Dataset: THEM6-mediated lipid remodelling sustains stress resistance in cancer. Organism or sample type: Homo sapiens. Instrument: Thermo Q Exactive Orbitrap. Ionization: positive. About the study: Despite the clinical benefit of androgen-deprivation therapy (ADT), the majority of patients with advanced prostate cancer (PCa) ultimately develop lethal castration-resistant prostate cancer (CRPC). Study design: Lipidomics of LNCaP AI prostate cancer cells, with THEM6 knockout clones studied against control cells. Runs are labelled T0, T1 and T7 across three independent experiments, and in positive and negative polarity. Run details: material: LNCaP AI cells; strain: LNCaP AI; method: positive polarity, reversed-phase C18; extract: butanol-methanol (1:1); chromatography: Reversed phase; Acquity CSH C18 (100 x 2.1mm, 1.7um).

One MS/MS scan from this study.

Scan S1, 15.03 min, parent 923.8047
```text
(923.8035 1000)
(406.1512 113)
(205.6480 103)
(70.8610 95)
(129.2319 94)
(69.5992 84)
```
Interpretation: Composition C58H108NaO6+; not identified further. Another ion of the same compound would help confirm this.
